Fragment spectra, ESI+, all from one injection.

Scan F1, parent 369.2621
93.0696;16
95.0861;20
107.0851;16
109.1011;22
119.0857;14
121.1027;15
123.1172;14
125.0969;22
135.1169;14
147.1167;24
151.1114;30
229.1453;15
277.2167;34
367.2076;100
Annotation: Likely formula C21H36O5 ([M+H]+, ion C21H37O5+). Confidence 0.80. Retention 270 s.
Fragment ions: 93.0696 = C7H9+; 95.0861 = C7H11+; 107.0851 = C8H11+; 109.1011 = C8H13+; 119.0857 = C9H11+; 123.1172 = C9H15+; 125.0969 = C8H13O+; 135.1169 = C10H15+; 147.1167 = C11H15+; 151.1114 = C10H15O+; 277.2167 = C18H29O2+ (C3H8O3 lost)

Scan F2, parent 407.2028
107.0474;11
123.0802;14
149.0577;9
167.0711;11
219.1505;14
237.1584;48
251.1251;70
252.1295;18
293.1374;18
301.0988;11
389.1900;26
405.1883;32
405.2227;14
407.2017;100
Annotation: No annotation. Retention 249 s.

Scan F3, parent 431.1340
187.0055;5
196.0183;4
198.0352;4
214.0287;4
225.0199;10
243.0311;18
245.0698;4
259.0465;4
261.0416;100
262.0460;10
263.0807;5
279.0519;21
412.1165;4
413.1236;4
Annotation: Likely iron adduct ion: FeC18H31O8+. Confidence 0.68. Retention 214 s.

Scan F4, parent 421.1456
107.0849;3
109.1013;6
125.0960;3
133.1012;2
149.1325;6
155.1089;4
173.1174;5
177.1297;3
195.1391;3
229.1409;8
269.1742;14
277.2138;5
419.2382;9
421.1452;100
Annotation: Tentative composition C19H26NaO9+. A better scan would help confirm this. Confidence 0.74. Retention 270 s.
Fragment ions: 107.0849 = C8H11+; 109.1013 = C8H13+; 125.0960 = C8H13O+; 133.1012 = C10H13+; 149.1325 = C11H17+; 173.1174 = C9H17O3+; 195.1391 = C12H19O2+; 269.1742 = C15H25O4+; 421.1452 = precursor

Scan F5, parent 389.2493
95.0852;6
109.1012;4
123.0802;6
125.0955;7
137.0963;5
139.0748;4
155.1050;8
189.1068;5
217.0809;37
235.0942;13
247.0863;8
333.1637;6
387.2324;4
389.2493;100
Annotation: By mass alone: 109.1012 C8H13+, 95.0852 C7H11+. Retention 254 s.

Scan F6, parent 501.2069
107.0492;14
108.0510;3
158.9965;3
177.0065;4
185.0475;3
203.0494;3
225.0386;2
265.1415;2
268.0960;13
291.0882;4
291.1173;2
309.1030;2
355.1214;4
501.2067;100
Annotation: Likely formula C25H34O9 ([M+Na]+, ion C25H34NaO9+). Retention 217 s.

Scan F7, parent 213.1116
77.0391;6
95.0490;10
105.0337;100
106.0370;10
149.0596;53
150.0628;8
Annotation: Tentative composition C11H17O4+. A better scan would help confirm this. Confidence 0.72. Retention 221 s.
Fragment ions: 77.0391 = C6H5+; 95.0490 = C6H7O+; 105.0337 = C7H5O+; 149.0596 = C9H9O2+ (C2H8O2 lost)

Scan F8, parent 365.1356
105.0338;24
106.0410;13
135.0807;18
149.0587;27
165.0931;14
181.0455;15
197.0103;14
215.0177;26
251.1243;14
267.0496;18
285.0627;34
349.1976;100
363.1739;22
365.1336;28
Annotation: Tentative composition C20H22NaO5+. A better scan would help confirm this. Retention 226 s.

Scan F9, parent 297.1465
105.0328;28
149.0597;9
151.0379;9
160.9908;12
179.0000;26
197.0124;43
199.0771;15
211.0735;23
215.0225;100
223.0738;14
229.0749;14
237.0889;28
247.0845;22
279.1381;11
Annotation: Ion formula C19H21O3+; adduct and structure open. A better scan would help confirm this. Much of the strong signal is not assigned to this ion. Retention 226 s.

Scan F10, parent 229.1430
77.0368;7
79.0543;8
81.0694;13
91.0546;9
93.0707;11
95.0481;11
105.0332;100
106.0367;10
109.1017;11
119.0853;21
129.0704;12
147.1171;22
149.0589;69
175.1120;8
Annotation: Likely formula C12H20O4 ([M+H]+, ion C12H21O4+). Confidence 0.87. Retention 258 s.
Fragment ions: 79.0543 = C6H7+; 81.0694 = C6H9+; 91.0546 = C7H7+; 93.0707 = C7H9+; 95.0481 = C6H7O+; 105.0332 = C7H5O+; 109.1017 = C8H13+; 119.0853 = C9H11+; 129.0704 = C10H9+; 147.1171 = C11H15+ (CH6O4 lost); 149.0589 = C9H9O2+ (C3H12O2 lost); 175.1120 = C12H15O+ (3 H2O lost)

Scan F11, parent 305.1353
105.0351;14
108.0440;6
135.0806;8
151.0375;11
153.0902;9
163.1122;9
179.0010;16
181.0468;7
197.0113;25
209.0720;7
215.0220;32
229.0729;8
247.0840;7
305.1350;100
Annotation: Tentative composition C15H22NaO5+. A better scan would help confirm this. Retention 233 s.

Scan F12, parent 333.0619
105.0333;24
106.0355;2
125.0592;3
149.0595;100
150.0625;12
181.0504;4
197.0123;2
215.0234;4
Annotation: Likely Sulfadimethoxine, COc1cc(NS(=O)(=O)c2ccc(N)cc2)nc(OC)n1 (C12H14N4O4S, [M+Na]+). This ion alone may not settle the call. Confidence 0.73. Retention 234 s.
Fragment ions: 105.0333 = C7H5O+; 149.0595 = C9H9O2+

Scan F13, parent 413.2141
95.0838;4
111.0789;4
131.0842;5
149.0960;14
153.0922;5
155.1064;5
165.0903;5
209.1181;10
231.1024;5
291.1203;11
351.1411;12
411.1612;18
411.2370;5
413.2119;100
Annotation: Unknown. Retention 265 s.

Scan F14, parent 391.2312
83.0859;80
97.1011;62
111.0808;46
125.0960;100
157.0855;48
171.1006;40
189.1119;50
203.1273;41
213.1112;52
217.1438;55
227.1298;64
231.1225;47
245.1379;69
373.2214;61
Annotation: Tentative composition C19H35O8+. Retention 266 s.
Fragment ions: 83.0859 = C6H11+; 97.1011 = C7H13+; 111.0808 = C7H11O+; 125.0960 = C8H13O+; 157.0855 = C8H13O3+; 171.1006 = C9H15O3+; 189.1119 = C9H17O4+; 203.1273 = C10H19O4+; 213.1112 = C11H17O4+; 217.1438 = C11H21O4+; 231.1225 = C11H19O5+; 245.1379 = C12H21O5+; 373.2214 = C19H33O7+ (H2O lost)

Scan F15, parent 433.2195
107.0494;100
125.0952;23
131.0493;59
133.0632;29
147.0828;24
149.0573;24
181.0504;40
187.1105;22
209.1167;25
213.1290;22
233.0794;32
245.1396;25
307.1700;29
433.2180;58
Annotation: Not annotated. Retention 246 s.

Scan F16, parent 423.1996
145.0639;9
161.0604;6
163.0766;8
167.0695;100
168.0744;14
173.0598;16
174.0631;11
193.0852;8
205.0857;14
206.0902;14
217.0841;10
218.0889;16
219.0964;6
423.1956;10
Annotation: [M+H]+ of C22H30O8; best candidate, uncertain: 5,5'-Dimethoxysecoisolariciresinol, COc1cc(CC(CO)C(CO)Cc2cc(OC)c(O)c(OC)c2)cc(OC)c1O. Confidence 0.56. Retention 210 s.
Fragment ions: 145.0639 = C10H9O+; 161.0604 = C10H9O2+; 167.0695 = C9H11O3+; 173.0598 = C11H9O2+; 193.0852 = C11H13O3+; 205.0857 = C12H13O3+
Possible structures for C22H30O8 [M+H]+ (probability): 5,5'-Dimethoxysecoisolariciresinol, COc1cc(CC(CO)C(CO)Cc2cc(OC)c(O)c(OC)c2)cc(OC)c1O (56%); COc1cc(CC(O)C(O)CC(O)CCc2cc(OC)c(O)c(OC)c2)ccc1O (4%); not listed (40%)

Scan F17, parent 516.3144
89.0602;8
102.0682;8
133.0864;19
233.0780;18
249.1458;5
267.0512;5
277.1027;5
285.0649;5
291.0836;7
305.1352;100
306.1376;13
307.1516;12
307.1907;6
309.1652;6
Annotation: Tentative composition C26H46NO9+. A better scan would help confirm this. Much of the strong signal is not assigned to this ion. Retention 238 s.

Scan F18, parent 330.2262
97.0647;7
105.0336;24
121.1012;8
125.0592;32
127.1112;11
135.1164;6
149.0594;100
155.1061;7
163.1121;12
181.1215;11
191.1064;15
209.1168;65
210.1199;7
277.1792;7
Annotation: Likely formula C17H28O5 ([M+NH4]+, ion C17H32NO5+). A better scan would help confirm this. Confidence 0.76. Retention 261 s.
Fragment ions: 97.0647 = C6H9O+; 105.0336 = C7H5O+; 121.1012 = C9H13+; 125.0592 = C7H9O2+; 127.1112 = C8H15O+; 135.1164 = C10H15+; 149.0594 = C9H9O2+; 155.1061 = C9H15O2+; 163.1121 = C11H15O+; 181.1215 = C11H17O2+; 277.1792 = C17H25O3+ (2 H2O + NH3 lost)

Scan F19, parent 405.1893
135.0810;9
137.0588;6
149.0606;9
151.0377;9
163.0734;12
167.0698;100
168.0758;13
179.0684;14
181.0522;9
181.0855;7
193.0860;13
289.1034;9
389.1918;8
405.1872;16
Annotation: Likely formula C22H28O7 ([M+H]+, ion C22H29O7+). Confidence 0.73. Retention 210 s.
Fragment ions: 135.0810 = C9H11O+; 137.0588 = C8H9O2+; 149.0606 = C9H9O2+; 167.0698 = C9H11O3+; 181.0855 = C10H13O3+; 193.0860 = C11H13O3+; 405.1872 = precursor
Possible structures for C22H28O7 [M+H]+ (probability): COc1cc(CCC(=O)CC(O)CCc2cc(OC)c(O)c(OC)c2)ccc1O (15%); COc1cc(CCC2CC(O)CC(c3cc(OC)c(O)c(OC)c3)O2)ccc1O (4%); not listed (81%)

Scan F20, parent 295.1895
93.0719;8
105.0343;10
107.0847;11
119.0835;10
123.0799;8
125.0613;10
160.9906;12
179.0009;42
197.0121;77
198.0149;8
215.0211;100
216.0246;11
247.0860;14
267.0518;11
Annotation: Ion formula C17H27O4+; adduct and structure open. A better scan would help confirm this. Much of the strong signal is not assigned to this ion. Retention 231 s.

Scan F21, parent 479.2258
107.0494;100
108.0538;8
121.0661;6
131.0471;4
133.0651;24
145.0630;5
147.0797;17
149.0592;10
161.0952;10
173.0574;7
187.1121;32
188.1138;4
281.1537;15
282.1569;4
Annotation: Likely formula C25H34O9 ([M+H]+, ion C25H35O9+). Confidence 0.98. Retention 218 s.
Fragment ions: 107.0494 = C7H7O+; 133.0651 = C9H9O+; 147.0797 = C10H11O+; 149.0592 = C9H9O2+; 161.0952 = C11H13O+; 187.1121 = C13H15O+; 281.1537 = C19H21O2+
Possible structures for C25H34O9 [M+H]+ (probability): OCC1OC(OC(CCc2ccc(O)cc2)CC(O)CCc2ccc(O)cc2)C(O)C(O)C1O (23%); not listed (77%)

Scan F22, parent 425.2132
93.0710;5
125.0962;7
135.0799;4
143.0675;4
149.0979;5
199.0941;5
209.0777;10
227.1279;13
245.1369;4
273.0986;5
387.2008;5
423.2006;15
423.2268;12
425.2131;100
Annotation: Tentative composition C20H34NaO8+. Confidence 0.55. Retention 264 s.
Fragment ions: 125.0962 = C8H13O+; 135.0799 = C9H11O+; 143.0675 = C5H12NaO3+; 199.0941 = C8H16NaO4+; 209.0777 = C9H14NaO4+; 227.1279 = C12H19O4+; 273.0986 = C12H17O7+; 425.2131 = precursor

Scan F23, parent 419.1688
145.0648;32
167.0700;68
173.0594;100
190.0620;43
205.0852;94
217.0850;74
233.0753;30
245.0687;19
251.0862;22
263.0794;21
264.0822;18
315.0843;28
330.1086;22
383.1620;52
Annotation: Likely syringaresinol, COc1cc(C2OCC3C(c4cc(OC)c(O)c(OC)c4)OCC23)cc(OC)c1O (C22H26O8, [M+H]+). Confidence 0.70. Retention 211 s.
Fragment ions: 145.0648 = C10H9O+; 167.0700 = C9H11O3+; 173.0594 = C11H9O2+; 190.0620 = C11H10O3+•; 205.0852 = C12H13O3+; 217.0850 = C13H13O3+; 315.0843 = C17H15O6+; 330.1086 = C18H18O6+•
Possible structures for C22H26O8 [M+H]+ (probability): syringaresinol, COc1cc(C2OCC3C(c4cc(OC)c(O)c(OC)c4)OCC23)cc(OC)c1O (70%); COc1cc(O)cc(OC)c1C1OCC2C(c3c(OC)cc(O)cc3OC)OCC12 (5%); not listed (25%)

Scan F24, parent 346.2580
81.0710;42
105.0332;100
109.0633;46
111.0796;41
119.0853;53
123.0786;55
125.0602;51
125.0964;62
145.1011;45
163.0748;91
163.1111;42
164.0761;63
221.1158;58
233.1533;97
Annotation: Likely formula C18H35NO5 ([M+H]+, ion C18H36NO5+). A better scan would help confirm this. Confidence 0.73. Retention 247 s.
Fragment ions: 105.0332 = C7H5O+; 111.0796 = C7H11O+; 119.0853 = C9H11+; 125.0602 = C7H9O2+; 125.0964 = C8H13O+; 145.1011 = C11H13+; 163.0748 = C10H11O2+; 163.1111 = C11H15O+; 233.1533 = C15H21O2+

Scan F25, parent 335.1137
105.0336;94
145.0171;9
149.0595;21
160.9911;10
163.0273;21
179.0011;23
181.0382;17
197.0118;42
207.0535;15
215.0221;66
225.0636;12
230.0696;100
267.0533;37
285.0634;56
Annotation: Reads as metal adduct ion. Confidence 0.52. Retention 223 s.

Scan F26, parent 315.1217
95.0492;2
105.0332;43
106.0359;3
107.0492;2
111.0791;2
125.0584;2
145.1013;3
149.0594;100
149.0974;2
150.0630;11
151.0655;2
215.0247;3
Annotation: [M+H]+ of C18H18O5; best candidate, uncertain: Diethylene glycol dibenzoate, O=C(OCCOCCOC(=O)c1ccccc1)c1ccccc1. Confidence 0.54. Retention 230 s.
Fragment ions: 105.0332 = C7H5O+; 149.0594 = C9H9O2+
Possible structures for C18H18O5 [M+H]+ (probability): Diethylene glycol dibenzoate, O=C(OCCOCCOC(=O)c1ccccc1)c1ccccc1 (54%); not listed (46%)

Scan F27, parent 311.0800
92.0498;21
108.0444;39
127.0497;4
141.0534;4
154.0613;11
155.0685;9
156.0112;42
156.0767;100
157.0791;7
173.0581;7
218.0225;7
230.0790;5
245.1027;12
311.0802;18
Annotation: Likely Sulfadimethoxine, COc1cc(NS(=O)(=O)c2ccc(N)cc2)nc(OC)n1 (C12H14N4O4S, [M+H]+). Class: Benzene and substituted derivatives. Confidence 0.79. Retention 232 s.
Fragment ions: 92.0498 = C6H6N+ from *c1ccc(N)cc1; 108.0444 = C6H6NO+; 127.0497 = C5H7N2O2+; 154.0613 = C6H8N3O2+ from *Nc1cc(OC)nc(OC)n1; 156.0112 = C6H6NO2S+ from *S(=O)(=O)c1ccc(N)cc1; 156.0767 = C6H10N3O2+ from *Nc1cc(OC)nc(OC)n1; 218.0225 = C6H8N3O4S+ from *S(=O)(=O)Nc1cc(OC)nc(OC)n1; 245.1027 = C12H13N4O2+ (H2O2S lost); 311.0802 = precursor
Possible structures for C12H14N4O4S [M+H]+ (probability): Sulfadimethoxine, COc1cc(NS(=O)(=O)c2ccc(N)cc2)nc(OC)n1 (79%); sulphamoprine, COc1cc(OC)nc(NS(=O)(=O)c2ccc(N)cc2)n1 (9%); Sulfadoxine, COc1ncnc(NS(=O)(=O)c2ccc(N)cc2)c1OC (5%); not listed (7%)

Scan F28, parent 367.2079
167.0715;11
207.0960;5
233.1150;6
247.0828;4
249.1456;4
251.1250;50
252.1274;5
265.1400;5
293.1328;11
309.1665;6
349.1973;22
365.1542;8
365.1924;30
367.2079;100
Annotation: Tentative composition C18H32NaO6+. A better scan would help confirm this. Confidence 0.82. Retention 229 s.
Fragment ions: 233.1150 = C12H18NaO3+; 249.1456 = C13H22NaO3+; 251.1250 = C12H20NaO4+; 265.1400 = C13H22NaO4+; 309.1665 = C15H26NaO5+ (C3H6O lost); 349.1973 = C18H30NaO5+ (H2O lost); 367.2079 = precursor

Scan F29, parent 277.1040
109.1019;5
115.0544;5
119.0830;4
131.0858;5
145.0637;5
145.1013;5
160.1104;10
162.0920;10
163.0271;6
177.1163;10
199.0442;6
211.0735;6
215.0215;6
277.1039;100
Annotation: Tentative composition C13H18NaO5+. A better scan would help confirm this. Retention 235 s.

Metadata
Source: Homo sapiens
Acquired on: maXis
Preparation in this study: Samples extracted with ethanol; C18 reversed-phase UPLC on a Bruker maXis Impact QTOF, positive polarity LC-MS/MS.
Clinical group: healthy late preterm infant
Method: C18 RP-UPLC maXis Impact positive mode
Material: oral cavity swab
